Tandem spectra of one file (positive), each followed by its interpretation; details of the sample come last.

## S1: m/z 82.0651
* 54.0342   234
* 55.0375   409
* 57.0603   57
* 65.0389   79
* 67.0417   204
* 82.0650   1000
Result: C5H8N+; most likely C5H7N as [M+H]+. No structure assigned. (p = 0.90). Retention time: 15.8 min.
Peaks: 82.0650 C5H8N+ (precursor); 65.0389 C5H5+; 54.0342 C3H4N+

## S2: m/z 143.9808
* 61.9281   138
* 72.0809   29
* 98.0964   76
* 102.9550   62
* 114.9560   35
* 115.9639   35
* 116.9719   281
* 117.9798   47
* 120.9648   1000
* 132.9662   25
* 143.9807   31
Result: Reads as inorganic or metal-containing ion. (p = 0.80). Retention time: 15.9 min.

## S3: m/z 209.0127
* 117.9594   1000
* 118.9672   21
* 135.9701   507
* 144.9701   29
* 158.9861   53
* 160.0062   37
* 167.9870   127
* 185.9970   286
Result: Reads as inorganic or metal-containing ion. (p = 0.80). Retention time: 15.8 min.

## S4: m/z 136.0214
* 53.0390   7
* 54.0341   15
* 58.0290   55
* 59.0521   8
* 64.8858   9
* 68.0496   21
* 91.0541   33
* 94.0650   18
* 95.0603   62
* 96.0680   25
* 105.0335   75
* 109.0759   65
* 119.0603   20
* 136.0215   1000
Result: Tentative composition C7H6NS+. Retention time: 15.9 min.

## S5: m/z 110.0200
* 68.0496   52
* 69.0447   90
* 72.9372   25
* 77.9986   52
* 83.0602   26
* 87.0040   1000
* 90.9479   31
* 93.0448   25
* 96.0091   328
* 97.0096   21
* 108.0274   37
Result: Likely magnesium adduct ion: MgC2H4N3O+. A better scan would help confirm this. (p = 0.90). Retention time: 15.9 min.

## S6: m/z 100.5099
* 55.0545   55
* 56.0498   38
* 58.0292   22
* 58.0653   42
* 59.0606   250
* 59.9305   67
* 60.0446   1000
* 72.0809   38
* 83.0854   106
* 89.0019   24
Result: No formula scored well. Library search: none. Retention time: 15.8 min.

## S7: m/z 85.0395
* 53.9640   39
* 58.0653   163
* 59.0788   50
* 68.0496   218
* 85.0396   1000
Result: Tentative composition C3H5N2O+. Retention time: 15.9 min.

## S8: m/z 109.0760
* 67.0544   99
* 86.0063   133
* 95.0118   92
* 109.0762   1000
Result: Tentative composition C6H9N2+. Retention time: 15.9 min.

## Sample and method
Organism or sample type: Homo sapiens
Preparation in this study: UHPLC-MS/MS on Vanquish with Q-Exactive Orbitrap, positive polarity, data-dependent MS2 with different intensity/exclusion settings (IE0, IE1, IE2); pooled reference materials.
Sample: treatment: nonsmokers; method: LC-MS/MS positive, data-dependent MS2 setting IE1; material: urine
Title: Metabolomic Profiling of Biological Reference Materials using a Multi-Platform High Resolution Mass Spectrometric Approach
